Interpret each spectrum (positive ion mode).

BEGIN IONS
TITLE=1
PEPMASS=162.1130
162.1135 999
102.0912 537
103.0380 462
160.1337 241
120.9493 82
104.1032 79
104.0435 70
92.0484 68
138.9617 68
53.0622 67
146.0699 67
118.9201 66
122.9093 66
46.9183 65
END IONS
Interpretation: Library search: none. Formula: undetermined. Mass differences fit C2H4O2 to 102.0912. By mass alone: 103.0380 C4H7O3+. Retention time: 17 s.

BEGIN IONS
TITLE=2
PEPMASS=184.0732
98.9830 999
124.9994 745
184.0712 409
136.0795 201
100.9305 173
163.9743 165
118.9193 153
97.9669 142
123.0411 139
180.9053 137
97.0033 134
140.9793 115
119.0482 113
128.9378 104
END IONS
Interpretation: Ion formula probably C5H15NO4P+. May be an in-source fragment. Estimated probability 0.86. Retention time: 20 s.
Fragment ions: 97.0033 CH6O3P+; 98.9830 H4O4P+; 124.9994 C2H6O4P+; 184.0712 precursor

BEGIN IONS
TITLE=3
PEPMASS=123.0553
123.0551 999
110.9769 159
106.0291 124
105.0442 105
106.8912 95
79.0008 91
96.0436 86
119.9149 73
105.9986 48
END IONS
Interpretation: The ion is C6H7N2O+. Retention time: 22 s.

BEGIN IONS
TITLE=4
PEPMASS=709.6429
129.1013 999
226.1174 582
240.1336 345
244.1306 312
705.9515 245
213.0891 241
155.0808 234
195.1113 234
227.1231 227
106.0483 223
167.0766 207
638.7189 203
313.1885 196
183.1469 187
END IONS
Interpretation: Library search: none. Formula: undetermined. By mass alone: 106.0483 C3H8NO3+. Retention time: 221 s.

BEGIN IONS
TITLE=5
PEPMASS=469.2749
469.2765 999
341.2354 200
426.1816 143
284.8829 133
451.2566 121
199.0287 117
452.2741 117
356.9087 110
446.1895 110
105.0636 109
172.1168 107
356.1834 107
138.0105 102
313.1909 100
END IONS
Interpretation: Ion formula probably C21H37N6O6+. A better scan would help confirm this. Retention time: 292 s.

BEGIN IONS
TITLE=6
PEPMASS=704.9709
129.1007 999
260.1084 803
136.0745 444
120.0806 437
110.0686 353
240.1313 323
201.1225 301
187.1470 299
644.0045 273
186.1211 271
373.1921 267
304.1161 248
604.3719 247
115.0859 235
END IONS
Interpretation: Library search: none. Formula: undetermined. By mass alone: 120.0806 C8H10N+, 115.0859 C5H11N2O+. Possible markers: 120.0806 (phenylalanine immonium). Retention time: 324 s.

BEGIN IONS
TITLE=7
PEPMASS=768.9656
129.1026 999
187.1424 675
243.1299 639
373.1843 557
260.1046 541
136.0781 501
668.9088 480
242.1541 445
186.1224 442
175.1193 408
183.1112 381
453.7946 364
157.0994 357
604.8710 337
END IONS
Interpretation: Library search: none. Formula: undetermined. By mass alone: 129.1026 C6H13N2O+. Retention time: 331 s.

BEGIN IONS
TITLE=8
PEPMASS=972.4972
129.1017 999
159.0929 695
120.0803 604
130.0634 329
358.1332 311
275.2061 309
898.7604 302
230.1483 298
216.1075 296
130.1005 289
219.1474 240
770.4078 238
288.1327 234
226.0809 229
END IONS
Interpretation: Ion formula probably C53H66N9O9+. Estimated probability 0.57. Retention time: 334 s.
Fragment ions: 120.0803 C8H10N+; 129.1017 C6H13N2O+; 216.1075 C7H14N5O3+; 219.1474 C13H19N2O+; 226.0809 C9H12N3O4+; 275.2061 C12H27N4O3+

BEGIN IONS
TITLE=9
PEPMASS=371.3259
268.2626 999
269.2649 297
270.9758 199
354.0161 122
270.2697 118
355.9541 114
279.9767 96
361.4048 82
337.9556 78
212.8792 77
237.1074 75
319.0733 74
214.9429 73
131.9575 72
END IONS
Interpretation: Ion formula probably C21H43N2O3+. Estimated probability 0.79. Retention time: 467 s.
Fragment ions: 268.2626 C17H34NO+

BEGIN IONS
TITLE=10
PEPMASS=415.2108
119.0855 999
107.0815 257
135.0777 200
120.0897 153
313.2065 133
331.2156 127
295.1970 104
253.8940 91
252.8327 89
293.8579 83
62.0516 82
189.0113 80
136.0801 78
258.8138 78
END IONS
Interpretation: Ion formula probably C22H32NaO6+. Estimated probability 0.59. Retention time: 468 s.
Chance of each structure for C22H32O6 [M+Na]+: CC(=O)OCC(=CC(=O)O)CCC1C(C=O)=CC(O)C2C(C)(C)CCCC12C: 0.32; something else: 0.68
Fragment ions: 119.0855 C9H11+; 135.0777 C7H12NaO+

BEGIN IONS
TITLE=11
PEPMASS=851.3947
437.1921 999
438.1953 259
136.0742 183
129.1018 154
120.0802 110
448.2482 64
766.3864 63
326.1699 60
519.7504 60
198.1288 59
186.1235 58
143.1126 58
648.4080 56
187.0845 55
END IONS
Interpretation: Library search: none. Formula: undetermined. By mass alone: 120.0802 C8H10N+. Retention time: 469 s.

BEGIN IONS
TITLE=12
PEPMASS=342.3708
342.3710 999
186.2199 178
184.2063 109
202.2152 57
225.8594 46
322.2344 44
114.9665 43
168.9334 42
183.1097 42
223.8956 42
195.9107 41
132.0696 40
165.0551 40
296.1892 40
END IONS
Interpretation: Ion formula probably C22H48NO+. A better scan would help confirm this. Retention time: 476 s.

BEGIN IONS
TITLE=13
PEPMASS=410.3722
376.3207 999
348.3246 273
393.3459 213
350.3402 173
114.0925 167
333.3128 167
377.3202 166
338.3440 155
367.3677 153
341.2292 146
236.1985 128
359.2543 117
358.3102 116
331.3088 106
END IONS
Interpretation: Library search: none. Tentative formulas, best first: C24H48N3O2+, score 0.72. The first would be C24H47N3O2 as [M+H]+. Assuming C24H48N3O2+: main product ions: 393.3459 C24H45N2O2+, 367.3677 C23H47N2O+, 350.3402 C23H44NO+, 348.3246 C23H42NO+, 333.3128 C23H41O+, 331.3088 C22H39N2+, 236.1985 C15H26NO+. Mass differences fit NH3 to 393.3459, HNCO to 367.3677. Retention time: 493 s.

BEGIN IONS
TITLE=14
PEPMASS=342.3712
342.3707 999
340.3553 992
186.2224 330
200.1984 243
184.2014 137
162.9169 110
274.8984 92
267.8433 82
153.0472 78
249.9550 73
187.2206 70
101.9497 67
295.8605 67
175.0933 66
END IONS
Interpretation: Ion formula probably C22H48NO+. Retention time: 498 s.

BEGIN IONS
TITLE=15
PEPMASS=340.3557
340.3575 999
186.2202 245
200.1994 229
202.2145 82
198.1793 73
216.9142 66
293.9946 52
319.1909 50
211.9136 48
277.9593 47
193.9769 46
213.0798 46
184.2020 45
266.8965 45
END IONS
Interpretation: Ion formula probably C22H46NO+. Retention time: 500 s.

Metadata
Sample origin: Mus musculus
MS platform: maXis
Preparation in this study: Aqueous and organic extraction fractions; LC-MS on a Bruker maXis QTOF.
Study design: Control mouse dataset with aqueous (A) and organic (B) extraction fractions of numbered samples, plus chow, stool, control and QC samples. Runs are triplicate injections of each sample.
Extract: aqueous
Project: Mouse dataset
